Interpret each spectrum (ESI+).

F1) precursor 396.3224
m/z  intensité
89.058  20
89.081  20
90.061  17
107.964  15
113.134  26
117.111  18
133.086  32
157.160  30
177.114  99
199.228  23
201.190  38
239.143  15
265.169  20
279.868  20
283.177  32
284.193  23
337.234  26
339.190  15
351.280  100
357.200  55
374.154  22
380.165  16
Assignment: By mass alone: 113.134 C8H17+, 89.058 C4H9O2+. Possible markers: 89.058 (polyethylene glycol unit). tR 5.2 min.

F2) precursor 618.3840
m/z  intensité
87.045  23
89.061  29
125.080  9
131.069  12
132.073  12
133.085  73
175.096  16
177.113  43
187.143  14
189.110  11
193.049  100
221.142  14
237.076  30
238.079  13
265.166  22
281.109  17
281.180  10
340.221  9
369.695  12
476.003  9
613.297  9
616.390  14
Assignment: By mass alone: 89.061 C4H9O2+, 87.045 C4H7O2+. Possible markers: 89.061 (polyethylene glycol unit). tR 4.1 min.

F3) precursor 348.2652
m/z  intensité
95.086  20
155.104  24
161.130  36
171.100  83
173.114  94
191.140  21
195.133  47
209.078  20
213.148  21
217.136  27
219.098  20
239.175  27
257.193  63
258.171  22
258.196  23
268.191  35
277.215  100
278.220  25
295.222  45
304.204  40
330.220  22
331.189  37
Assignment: Ranked ion formulas (unconfirmed): C20H34N3O2+ 0.15. tR 4.2 min.

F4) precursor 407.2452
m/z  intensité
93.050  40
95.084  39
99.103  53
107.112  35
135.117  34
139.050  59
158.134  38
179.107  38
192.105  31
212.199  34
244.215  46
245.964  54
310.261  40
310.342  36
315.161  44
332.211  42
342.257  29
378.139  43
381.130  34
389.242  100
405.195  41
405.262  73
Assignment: Mass differences fit C2H5NO2 to 332.211. tR 5.1 min.

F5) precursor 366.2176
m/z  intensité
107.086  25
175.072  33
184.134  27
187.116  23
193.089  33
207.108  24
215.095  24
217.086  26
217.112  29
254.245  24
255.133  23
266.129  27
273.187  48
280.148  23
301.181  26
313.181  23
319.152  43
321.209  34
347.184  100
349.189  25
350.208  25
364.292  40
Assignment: Mass differences fit NH3 to 349.189. By mass alone: 107.086 C8H11+. tR 4.1 min.

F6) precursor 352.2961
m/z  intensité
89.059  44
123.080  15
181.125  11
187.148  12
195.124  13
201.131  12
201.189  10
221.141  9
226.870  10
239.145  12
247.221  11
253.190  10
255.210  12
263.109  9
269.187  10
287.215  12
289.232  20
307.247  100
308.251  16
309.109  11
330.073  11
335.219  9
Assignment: By mass alone: 89.059 C4H9O2+. Possible markers: 89.059 (polyethylene glycol unit). Ranked ion formulas (unconfirmed): C20H38N3O2+ 0.13. tR 5.2 min.

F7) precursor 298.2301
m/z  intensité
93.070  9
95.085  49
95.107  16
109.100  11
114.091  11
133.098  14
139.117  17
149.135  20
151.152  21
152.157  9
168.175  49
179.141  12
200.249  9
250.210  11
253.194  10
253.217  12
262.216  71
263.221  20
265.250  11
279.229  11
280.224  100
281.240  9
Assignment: By mass alone: 168.175 C11H22N+, 93.070 C7H9+. tR 5.0 min.

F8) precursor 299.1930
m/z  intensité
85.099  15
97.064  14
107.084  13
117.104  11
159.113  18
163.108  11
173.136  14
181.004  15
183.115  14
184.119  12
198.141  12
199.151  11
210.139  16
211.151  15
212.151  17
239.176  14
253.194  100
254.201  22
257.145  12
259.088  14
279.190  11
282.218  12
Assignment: Mass differences fit C3H6 to 257.145. By mass alone: 117.104 C5H13N2O+. tR 5.4 min.

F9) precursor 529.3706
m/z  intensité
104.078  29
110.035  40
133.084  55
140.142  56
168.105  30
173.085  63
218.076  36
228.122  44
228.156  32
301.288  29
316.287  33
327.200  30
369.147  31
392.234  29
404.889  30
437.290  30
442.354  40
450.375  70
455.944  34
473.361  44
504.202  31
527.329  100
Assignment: By mass alone: 140.142 C9H18N+. tR 4.7 min.

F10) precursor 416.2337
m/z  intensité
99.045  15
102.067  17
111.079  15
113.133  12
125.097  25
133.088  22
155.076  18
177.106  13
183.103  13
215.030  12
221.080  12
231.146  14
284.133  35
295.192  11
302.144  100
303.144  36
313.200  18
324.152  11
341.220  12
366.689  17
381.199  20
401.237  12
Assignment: Mass differences fit H2O + NH3 to 381.199. By mass alone: 113.133 C8H17+. tR 4.1 min.

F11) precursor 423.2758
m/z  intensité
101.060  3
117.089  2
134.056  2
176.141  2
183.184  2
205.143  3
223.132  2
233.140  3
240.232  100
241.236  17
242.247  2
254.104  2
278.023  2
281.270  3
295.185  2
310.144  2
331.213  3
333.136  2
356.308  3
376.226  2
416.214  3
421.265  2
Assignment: Ranked ion formulas (unconfirmed): C25H35N4O2+ 0.08. tR 4.6 min.

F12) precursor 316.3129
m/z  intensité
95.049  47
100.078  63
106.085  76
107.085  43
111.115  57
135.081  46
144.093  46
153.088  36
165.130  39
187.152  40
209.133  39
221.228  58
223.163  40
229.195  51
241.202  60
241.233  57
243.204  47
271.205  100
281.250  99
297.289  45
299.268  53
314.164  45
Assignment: By mass alone: 111.115 C8H15+, 106.085 C4H12NO2+. tR 5.5 min.

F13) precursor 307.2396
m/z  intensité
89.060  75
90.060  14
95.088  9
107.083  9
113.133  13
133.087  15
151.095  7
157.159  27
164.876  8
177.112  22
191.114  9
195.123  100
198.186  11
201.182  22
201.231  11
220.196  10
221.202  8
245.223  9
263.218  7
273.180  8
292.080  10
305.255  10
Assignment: By mass alone: 113.133 C8H17+, 89.060 C4H9O2+. Possible markers: 89.060 (polyethylene glycol unit). tR 5.2 min.

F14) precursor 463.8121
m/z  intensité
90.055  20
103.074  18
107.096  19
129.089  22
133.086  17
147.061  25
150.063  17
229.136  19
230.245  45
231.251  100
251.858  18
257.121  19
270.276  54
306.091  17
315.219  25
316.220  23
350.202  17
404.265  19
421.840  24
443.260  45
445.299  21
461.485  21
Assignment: By mass alone: 90.055 C3H8NO2+. tR 5.0 min.

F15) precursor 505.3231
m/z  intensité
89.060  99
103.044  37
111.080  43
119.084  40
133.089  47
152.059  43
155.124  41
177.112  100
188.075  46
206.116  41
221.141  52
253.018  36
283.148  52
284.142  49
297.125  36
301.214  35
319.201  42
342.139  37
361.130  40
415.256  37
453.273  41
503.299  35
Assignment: By mass alone: 89.060 C4H9O2+. Possible markers: 89.060 (polyethylene glycol unit). tR 4.4 min.

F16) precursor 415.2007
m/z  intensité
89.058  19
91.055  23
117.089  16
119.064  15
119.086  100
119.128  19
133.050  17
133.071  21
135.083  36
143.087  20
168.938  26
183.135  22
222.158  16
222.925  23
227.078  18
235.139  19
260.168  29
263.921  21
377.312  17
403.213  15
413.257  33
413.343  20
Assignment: Mass differences fit C6H12O6 to 235.139. By mass alone: 119.128 C4H15N4+, 89.058 C4H9O2+. Possible markers: 89.058 (polyethylene glycol unit). tR 5.3 min.

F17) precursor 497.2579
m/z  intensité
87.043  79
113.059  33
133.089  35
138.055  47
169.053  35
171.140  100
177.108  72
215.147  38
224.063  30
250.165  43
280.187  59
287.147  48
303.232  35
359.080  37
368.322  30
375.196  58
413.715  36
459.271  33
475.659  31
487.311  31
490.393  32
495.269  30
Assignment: By mass alone: 171.140 C10H19O2+, 87.043 C4H7O2+. tR 5.0 min.

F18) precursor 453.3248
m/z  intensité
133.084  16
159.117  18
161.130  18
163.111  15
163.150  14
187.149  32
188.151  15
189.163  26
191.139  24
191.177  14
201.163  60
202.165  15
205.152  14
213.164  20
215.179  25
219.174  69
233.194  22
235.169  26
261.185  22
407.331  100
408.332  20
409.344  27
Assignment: By mass alone: 163.150 C12H19+. tR 5.0 min.

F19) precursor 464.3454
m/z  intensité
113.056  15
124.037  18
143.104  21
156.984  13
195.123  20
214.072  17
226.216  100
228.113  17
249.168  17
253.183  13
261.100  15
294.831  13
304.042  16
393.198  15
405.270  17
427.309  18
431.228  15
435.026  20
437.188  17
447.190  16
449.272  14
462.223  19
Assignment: Mass differences fit C3H9N to 405.270. tR 5.5 min.

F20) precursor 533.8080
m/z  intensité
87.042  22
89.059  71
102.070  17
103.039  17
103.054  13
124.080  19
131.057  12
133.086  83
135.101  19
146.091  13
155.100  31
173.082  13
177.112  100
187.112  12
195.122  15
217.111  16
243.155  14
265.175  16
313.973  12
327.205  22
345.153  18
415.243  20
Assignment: By mass alone: 135.101 C6H15O3+, 89.059 C4H9O2+. Possible markers: 89.059 (polyethylene glycol unit). tR 4.1 min.

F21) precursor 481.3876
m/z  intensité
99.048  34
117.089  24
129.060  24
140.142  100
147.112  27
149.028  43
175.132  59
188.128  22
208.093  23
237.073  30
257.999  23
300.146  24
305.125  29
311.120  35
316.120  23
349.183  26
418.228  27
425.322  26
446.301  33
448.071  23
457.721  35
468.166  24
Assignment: Mass differences fit C4H8 to 425.322. By mass alone: 140.142 C9H18N+. tR 4.4 min.

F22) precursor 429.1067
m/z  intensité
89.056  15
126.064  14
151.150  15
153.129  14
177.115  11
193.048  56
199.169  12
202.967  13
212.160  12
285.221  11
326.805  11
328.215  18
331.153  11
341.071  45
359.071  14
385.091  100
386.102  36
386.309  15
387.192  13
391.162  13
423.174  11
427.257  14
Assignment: Mass differences fit HNCO to 386.102. By mass alone: 151.150 C11H19+. tR 5.1 min.

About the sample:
Source: Homo sapiens
Acquired on: maXis
Preparation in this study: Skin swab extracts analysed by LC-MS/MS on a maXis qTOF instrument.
Material: skin swab extract
Dataset: skin swabs
